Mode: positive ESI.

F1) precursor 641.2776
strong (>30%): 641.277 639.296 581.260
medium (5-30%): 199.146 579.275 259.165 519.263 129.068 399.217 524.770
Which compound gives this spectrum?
Best ion formula, uncertain: C29H46NaO14+. This scan alone may not settle the call. Retention time: 5.3 min.

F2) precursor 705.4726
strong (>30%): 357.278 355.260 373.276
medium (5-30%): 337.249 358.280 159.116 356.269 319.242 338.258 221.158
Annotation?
By mass alone: 159.116 C12H15+. No formula scored well. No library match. Retention time: 5.4 min.

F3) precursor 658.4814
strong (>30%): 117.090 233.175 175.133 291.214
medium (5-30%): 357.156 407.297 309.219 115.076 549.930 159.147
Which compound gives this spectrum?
By mass alone: 115.076 C6H11O2+. No formula scored well. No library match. Retention time: 5.3 min.

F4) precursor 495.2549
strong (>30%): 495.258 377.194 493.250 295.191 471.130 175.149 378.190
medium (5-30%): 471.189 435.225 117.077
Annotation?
Best ion formula, uncertain: C24H40NaO9+. This scan alone may not settle the call. Much of the strong signal is not assigned to this ion. Retention time: 5.3 min.

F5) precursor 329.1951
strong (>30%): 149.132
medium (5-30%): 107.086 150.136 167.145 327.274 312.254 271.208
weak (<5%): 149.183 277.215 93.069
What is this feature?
Ion C17H29O6+, likely [M+H]+ of C17H28O6; structure open. This scan alone may not settle the call. Confidence 0.88. Retention time: 5.2 min.
Peak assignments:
93.069 = C7H9+
107.086 = C8H11+
149.132 = C11H17+

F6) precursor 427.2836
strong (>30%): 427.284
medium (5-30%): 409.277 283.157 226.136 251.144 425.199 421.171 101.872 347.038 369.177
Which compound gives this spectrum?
Best ion formula, uncertain: C27H39O4+. This scan alone may not settle the call. Retention time: 5.1 min.

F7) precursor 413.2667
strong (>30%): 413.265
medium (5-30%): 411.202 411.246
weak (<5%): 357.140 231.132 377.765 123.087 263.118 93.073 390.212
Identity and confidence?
Best ion formula, uncertain: C24H38NaO4+. This scan alone may not settle the call. Retention time: 5.1 min.

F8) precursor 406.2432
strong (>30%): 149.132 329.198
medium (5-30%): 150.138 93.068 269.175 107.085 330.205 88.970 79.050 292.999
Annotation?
Best ion formula, uncertain: C19H36NO8+. This scan alone may not settle the call. Confidence 0.86. Retention time: 5.2 min.
Chance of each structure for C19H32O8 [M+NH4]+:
icariside B5, CC1=CC(=O)CC(C)(C)C1(O)CCC(C)OC1OC(CO)C(O)C(O)C1O 6%
Rehmaionoside C, CC(=O)C=CC1(O)C(C)(C)CCCC1(C)OC1OC(CO)C(O)C(O)C1O 4%
not listed 90%
Peak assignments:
107.085 = C8H11+
149.132 = C11H17+
269.175 = C15H25O4+

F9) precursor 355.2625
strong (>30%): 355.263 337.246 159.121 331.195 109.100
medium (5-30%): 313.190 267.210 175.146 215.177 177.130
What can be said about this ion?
Best ion formula, uncertain: C24H35O2+. May be an in-source fragment. Much of the strong signal is not assigned to this ion. Retention time: 5.4 min.

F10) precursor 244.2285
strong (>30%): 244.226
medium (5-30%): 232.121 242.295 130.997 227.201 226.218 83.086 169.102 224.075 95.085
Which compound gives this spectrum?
Composition C14H30NO2+; not identified further. This scan alone may not settle the call. Retention time: 5.3 min.

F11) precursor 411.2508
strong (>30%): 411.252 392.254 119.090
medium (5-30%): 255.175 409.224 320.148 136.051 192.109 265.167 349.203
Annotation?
Best ion formula, uncertain: C24H36NaO4+. This scan alone may not settle the call. Retention time: 5.1 min.

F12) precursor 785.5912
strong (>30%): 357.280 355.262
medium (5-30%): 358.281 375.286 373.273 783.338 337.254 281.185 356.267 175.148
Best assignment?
Composition C48H81O8+; not identified further. Retention time: 5.4 min.

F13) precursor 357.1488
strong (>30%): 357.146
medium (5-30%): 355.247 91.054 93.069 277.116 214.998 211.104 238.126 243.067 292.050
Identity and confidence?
By mass alone: 93.069 C7H9+, 91.054 C7H7+. Commonly read as 91.054 (benzyl or tropylium), though other structures fit. No formula scored well. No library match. Retention time: 5.2 min.

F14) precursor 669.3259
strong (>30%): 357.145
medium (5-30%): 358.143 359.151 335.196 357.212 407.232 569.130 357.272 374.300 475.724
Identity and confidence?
No formula scored well. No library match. Retention time: 5.3 min.

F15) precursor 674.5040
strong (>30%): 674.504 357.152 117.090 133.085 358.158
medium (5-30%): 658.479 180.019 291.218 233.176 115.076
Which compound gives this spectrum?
Best ion formula, uncertain: C33H72NO12+. This scan alone may not settle the call. Retention time: 5.3 min.

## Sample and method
Species: Homo sapiens
Acquired on: maXis impact HD
Run details: extract: 90% ethanol-water; material: stool (fecal swab); method: reverse-phase C18 LC-MS, maXis Impact HD qTOF
Study: American Gut Phase 1 - Metabolomics
Tags: human, stool, fecal, metabolome
